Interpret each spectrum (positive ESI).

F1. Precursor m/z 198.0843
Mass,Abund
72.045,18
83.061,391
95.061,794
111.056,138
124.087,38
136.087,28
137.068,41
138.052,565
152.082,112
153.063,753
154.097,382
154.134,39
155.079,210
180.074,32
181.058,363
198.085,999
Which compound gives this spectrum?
[M+Na]+ of C6H13N3O3, probably Citrulline, NC(=O)NCCCC(N)C(=O)O. Likely class: Carboxylic acids and derivatives. (p = 0.86). Elutes at 597 s.
Peak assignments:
83.061: C4H7N2+
95.061: C5H7N2+
111.056: C5H7N2O+ (CH6NNaO2 lost)
124.087: C6H10N3+ (H3NaO3 lost)
137.068: C5H10N2NaO+ (CH3NO2 lost)
138.052: C5H9NNaO2+ (CH4N2O lost)
153.063: C5H10N2NaO2+ (CH3NO lost)
155.079: C5H12N2NaO2+ (HNCO lost)
180.074: C6H11N3NaO2+ (H2O lost)
181.058: C6H10N2NaO3+ (NH3 lost)
198.085: C6H13N3NaO3+ precursor
Possible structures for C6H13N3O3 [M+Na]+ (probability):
Citrulline, NC(=O)NCCCC(N)C(=O)O: 86%
not listed: 14%

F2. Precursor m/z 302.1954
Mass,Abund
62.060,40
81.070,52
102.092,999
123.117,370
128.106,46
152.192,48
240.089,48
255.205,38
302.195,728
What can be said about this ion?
[M+H]+ of C15H27NO5; a weak lead is CC1(C)CC(OC(=O)CCC(=O)O)CC(C)(C)N1CCO or something close to it. (p = 0.52). Elutes at 657 s.
Peak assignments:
62.060: C2H8NO+
81.070: C6H9+
102.092: C5H12NO+
123.117: C9H15+
128.106: C7H14NO+
302.195: C15H28NO5+ precursor
Possible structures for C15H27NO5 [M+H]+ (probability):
CC1(C)CC(OC(=O)CCC(=O)O)CC(C)(C)N1CCO: 38%
CC1(C)CC(O)CC(C)(C)N1CCOC(=O)CCC(=O)O: 5%
CCON1C(C)(C)CC(OC(=O)CCC(=O)O)CC1(C)C: 4%
CC(O)N1C(C)(C)CC(OC(=O)CCC(=O)O)CC1(C)C: 3%
not listed: 50%

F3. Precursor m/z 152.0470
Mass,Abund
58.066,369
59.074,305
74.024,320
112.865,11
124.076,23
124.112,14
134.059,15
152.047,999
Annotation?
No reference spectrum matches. No formula scored well. Small ions: 74.024 C2H4NO2+. Elutes at 638 s.

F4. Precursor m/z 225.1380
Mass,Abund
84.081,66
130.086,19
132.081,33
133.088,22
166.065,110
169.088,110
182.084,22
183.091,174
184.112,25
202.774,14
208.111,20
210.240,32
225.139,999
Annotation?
Best ion formula, uncertain: C15H17N2+. This spectrum alone may not be enough to confirm it. (p = 0.84). Elutes at 726 s.
Peak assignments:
84.081: C5H10N+
132.081: C9H10N+ (C6H7N lost)
166.065: C12H8N+ (C3H9N lost)
182.084: C12H10N2+•
183.091: C12H11N2+ (C3H6 lost)
184.112: C13H14N+ (C2H3N lost)
208.111: C15H14N+ (NH3 lost)
225.139: C15H17N2+ precursor

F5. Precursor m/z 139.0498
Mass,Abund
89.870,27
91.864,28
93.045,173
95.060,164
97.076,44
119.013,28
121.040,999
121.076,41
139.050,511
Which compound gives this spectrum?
Likely Urocanic acid, O=C(O)C=Cc1cnc[nH]1 or a close isomer (C6H6N2O2, [M+H]+). Likely class: Azoles. (p = 0.75). Elutes at 601 s.
Peak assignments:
93.045: C5H5N2+ (CH2O2 lost)
95.060: C5H7N2+ (CO2 lost)
121.040: C6H5N2O+ (H2O lost)
139.050: C6H7N2O2+ precursor
Possible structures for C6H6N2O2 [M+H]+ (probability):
Urocanic acid, O=C(O)C=Cc1cnc[nH]1: 40%
not listed: 60%

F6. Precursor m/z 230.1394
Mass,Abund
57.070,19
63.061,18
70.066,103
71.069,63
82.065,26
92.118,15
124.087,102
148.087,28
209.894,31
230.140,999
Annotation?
Best ion formula, uncertain: C12H16N5+. This scan alone may not settle the call. (p = 0.89). Elutes at 634 s.
Peak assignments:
57.070: C4H9+
70.066: C4H8N+
82.065: C5H8N+
124.087: C6H10N3+
148.087: C8H10N3+ (C4H6N2 lost)
230.140: C12H16N5+ precursor

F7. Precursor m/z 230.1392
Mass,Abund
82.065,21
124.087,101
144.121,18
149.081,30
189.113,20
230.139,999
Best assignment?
Best ion formula, uncertain: C12H16N5+. (p = 0.84). Elutes at 728 s.
Peak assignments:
82.065: C5H8N+
124.087: C6H10N3+
149.081: C7H9N4+ (C5H7N lost)
189.113: C10H13N4+ (C2H3N lost)
230.139: C12H16N5+ precursor

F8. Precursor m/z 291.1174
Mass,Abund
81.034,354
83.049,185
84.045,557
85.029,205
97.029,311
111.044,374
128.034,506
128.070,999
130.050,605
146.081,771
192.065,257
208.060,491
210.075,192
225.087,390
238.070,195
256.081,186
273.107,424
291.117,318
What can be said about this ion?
Best ion formula, uncertain: C11H19N2O7+. Likely class: Carboxylic acids and derivatives. (p = 0.85). Elutes at 601 s.
Peak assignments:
81.034: C5H5O+
83.049: C5H7O+
84.045: C4H6NO+
85.029: C4H5O2+
97.029: C5H5O2+
111.044: C6H7O2+
128.034: C5H6NO3+
128.070: C6H10NO2+
130.050: C5H8NO3+
146.081: C6H12NO3+
192.065: C10H10NO3+ (CH9NO4 lost)
208.060: C10H10NO4+ (CH9NO3 lost)
210.075: C10H12NO4+ (CH7NO3 lost)
225.087: C10H13N2O4+ (CH6O3 lost)
238.070: C11H12NO5+ (2 H2O + NH3 lost)
256.081: C11H14NO6+ (H2O + NH3 lost)
291.117: C11H19N2O7+ precursor

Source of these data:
Source: Homo sapiens
Acquired on: Q-Exactive HF
Treatment: after mindfulness training
Time: after training
Title: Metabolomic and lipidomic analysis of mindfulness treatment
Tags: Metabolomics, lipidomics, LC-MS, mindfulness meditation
